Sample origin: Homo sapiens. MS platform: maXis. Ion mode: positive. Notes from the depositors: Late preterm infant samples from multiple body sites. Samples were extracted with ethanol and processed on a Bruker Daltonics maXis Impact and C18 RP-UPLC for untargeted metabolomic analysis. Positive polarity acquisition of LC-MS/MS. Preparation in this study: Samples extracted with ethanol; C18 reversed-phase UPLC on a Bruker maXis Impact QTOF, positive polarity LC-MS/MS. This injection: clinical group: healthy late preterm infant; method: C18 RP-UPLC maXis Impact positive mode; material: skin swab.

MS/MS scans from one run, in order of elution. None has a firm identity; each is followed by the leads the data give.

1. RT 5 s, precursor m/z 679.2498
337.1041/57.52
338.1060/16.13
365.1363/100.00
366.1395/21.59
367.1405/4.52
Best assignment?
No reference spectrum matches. Formula candidates: C29H43O18+, score 0.11.

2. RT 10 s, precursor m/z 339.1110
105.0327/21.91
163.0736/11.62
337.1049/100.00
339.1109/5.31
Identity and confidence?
Likely Diethylene glycol dibenzoate, O=C(OCCOCCOC(=O)c1ccccc1)c1ccccc1 (C18H18O5, [M+Na]+). The selected precursor is its M+2 isotope peak. Estimated probability 0.70.

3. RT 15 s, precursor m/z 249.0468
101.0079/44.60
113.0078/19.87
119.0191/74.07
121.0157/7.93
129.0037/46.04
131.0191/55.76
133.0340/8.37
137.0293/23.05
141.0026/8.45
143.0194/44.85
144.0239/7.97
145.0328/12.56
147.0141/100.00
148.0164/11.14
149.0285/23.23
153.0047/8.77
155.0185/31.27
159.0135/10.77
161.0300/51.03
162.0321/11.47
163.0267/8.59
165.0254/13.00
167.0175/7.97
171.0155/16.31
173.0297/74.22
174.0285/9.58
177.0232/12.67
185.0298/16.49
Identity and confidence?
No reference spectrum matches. No confident formula. Neutral losses: CH2O2 + H2O to 185.0298.

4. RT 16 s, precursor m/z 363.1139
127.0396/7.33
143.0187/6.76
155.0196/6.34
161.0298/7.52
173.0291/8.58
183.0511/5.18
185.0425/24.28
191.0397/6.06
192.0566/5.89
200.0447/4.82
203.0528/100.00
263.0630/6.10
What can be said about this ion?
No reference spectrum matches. Formula candidates: C16H19N4O4S+, score 0.24.

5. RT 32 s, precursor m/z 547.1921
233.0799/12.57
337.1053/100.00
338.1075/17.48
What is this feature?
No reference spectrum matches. Formula candidates: C26H31N2O11+, score 0.11.

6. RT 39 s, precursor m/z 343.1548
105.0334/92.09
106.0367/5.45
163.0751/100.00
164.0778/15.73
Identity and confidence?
Tentatively Di(propylene glycol) dibenzoate, CC(COCC(C)OC(=O)c1ccccc1)OC(=O)c1ccccc1 (C20H22O5, [M+H]+). Likely class: Benzene and substituted derivatives. Estimated probability 0.61.
Ranked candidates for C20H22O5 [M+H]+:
  Di(propylene glycol) dibenzoate, CC(COCC(C)OC(=O)c1ccccc1)OC(=O)c1ccccc1: 0.61
  2-(2-benzoyloxypropoxy)propyl benzoate, CC(COC(=O)c1ccccc1)OCC(C)OC(=O)c1ccccc1: 0.11
  3-(3-benzoyloxypropoxy)propyl benzoate, O=C(OCCCOCCCOC(=O)c1ccccc1)c1ccccc1: 0.10
  2-(1-benzoyloxypropan-2-yloxy)propyl benzoate, CC(COC(=O)c1ccccc1)OC(C)COC(=O)c1ccccc1: 0.09
  none of these: 0.09

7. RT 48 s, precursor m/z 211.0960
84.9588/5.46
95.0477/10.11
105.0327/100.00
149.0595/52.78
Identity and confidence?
Likely 2-(2-Hydroxyethoxy)ethyl benzoate, O=C(OCCOCCO)c1ccccc1 (C11H14O4, [M+H]+). Likely class: Benzene and substituted derivatives. Estimated probability 0.81.
Ranked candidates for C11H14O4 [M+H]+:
  2-(2-Hydroxyethoxy)ethyl benzoate, O=C(OCCOCCO)c1ccccc1: 0.81
  none of these: 0.19

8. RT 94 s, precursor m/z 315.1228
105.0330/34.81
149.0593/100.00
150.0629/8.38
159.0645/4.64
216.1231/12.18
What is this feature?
Tentatively Diethylene glycol dibenzoate, O=C(OCCOCCOC(=O)c1ccccc1)c1ccccc1 (C18H18O5, [M+H]+). Estimated probability 0.55.
Ranked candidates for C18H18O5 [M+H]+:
  Diethylene glycol dibenzoate, O=C(OCCOCCOC(=O)c1ccccc1)c1ccccc1: 0.55
  none of these: 0.45

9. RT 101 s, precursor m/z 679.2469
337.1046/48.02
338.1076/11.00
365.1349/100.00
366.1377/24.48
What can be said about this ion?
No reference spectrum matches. Formula candidates: C29H43O18+, score 0.37.

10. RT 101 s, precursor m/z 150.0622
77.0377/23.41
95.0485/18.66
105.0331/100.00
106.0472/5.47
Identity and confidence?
Composition C9H9O2+; not identified further. The selected precursor is its M+1 isotope peak. Estimated probability 0.95.

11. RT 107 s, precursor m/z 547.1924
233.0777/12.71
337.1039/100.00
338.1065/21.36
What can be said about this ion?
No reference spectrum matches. Formula candidates: C26H31N2O11+, score 0.10.

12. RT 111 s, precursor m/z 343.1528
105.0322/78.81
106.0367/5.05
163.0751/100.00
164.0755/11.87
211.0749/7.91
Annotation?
Tentatively Di(propylene glycol) dibenzoate, CC(COCC(C)OC(=O)c1ccccc1)OC(=O)c1ccccc1 (C20H22O5, [M+H]+). Likely class: Benzene and substituted derivatives. Estimated probability 0.61.
Ranked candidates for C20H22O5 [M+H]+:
  Di(propylene glycol) dibenzoate, CC(COCC(C)OC(=O)c1ccccc1)OC(=O)c1ccccc1: 0.61
  2-(2-benzoyloxypropoxy)propyl benzoate, CC(COC(=O)c1ccccc1)OCC(C)OC(=O)c1ccccc1: 0.11
  3-(3-benzoyloxypropoxy)propyl benzoate, O=C(OCCCOCCCOC(=O)c1ccccc1)c1ccccc1: 0.10
  2-(1-benzoyloxypropan-2-yloxy)propyl benzoate, CC(COC(=O)c1ccccc1)OC(C)COC(=O)c1ccccc1: 0.09
  none of these: 0.09

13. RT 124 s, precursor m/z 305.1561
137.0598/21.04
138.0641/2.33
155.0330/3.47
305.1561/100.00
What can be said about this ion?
Likely Hexaethylene glycol, OCCOCCOCCOCCOCCOCCO (C12H26O7, [M+Na]+). This ion alone may not settle the call. Estimated probability 0.79.

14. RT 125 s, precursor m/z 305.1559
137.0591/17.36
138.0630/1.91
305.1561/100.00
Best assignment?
Likely Hexaethylene glycol, OCCOCCOCCOCCOCCOCCO (C12H26O7, [M+Na]+). This ion alone may not settle the call. Estimated probability 0.79.

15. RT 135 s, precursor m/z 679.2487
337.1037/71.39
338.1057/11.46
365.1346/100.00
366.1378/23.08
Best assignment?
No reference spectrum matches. Formula candidates: C29H43O18+, score 0.22.

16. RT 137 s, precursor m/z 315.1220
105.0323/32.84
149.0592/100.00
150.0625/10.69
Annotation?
Likely Diethylene glycol dibenzoate, O=C(OCCOCCOC(=O)c1ccccc1)c1ccccc1 (C18H18O5, [M+H]+). This scan alone may not settle the call. Estimated probability 0.81.
Ranked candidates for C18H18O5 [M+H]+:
  Diethylene glycol dibenzoate, O=C(OCCOCCOC(=O)c1ccccc1)c1ccccc1: 0.81
  none of these: 0.19

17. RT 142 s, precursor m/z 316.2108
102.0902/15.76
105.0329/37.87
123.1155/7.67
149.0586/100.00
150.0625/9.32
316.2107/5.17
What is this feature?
Ion C16H30NO5+, likely [M+H]+ of C16H29NO5; structure open. This scan alone may not settle the call. Estimated probability 0.83.
Ranked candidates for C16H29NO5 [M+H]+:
  COC(=O)CCC(=O)OCCN1C(C)(C)CC(O)CC1(C)C: 0.09
  CC1(C)CC(OC(=O)CCCC(=O)O)CC(C)(C)N1CCO (in silico): 0.03
  none of these: 0.88

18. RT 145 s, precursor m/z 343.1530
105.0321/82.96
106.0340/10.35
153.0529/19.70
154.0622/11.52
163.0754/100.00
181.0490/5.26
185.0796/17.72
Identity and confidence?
Tentatively Di(propylene glycol) dibenzoate, CC(COCC(C)OC(=O)c1ccccc1)OC(=O)c1ccccc1 (C20H22O5, [M+H]+). Likely class: Benzene and substituted derivatives. Estimated probability 0.59.
Ranked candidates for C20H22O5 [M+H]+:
  Di(propylene glycol) dibenzoate, CC(COCC(C)OC(=O)c1ccccc1)OC(=O)c1ccccc1: 0.59
  2-(2-benzoyloxypropoxy)propyl benzoate, CC(COC(=O)c1ccccc1)OCC(C)OC(=O)c1ccccc1: 0.11
  3-(3-benzoyloxypropoxy)propyl benzoate, O=C(OCCCOCCCOC(=O)c1ccccc1)c1ccccc1: 0.10
  2-(1-benzoyloxypropan-2-yloxy)propyl benzoate, CC(COC(=O)c1ccccc1)OC(C)COC(=O)c1ccccc1: 0.09
  none of these: 0.11

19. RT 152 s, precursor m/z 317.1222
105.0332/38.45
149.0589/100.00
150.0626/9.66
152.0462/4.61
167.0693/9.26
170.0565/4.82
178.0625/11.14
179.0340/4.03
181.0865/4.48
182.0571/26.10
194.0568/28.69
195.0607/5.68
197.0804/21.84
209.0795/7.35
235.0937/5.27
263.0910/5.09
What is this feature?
Tentative composition C14H21O8+. The call may need more than this one scan. Estimated probability 0.61.
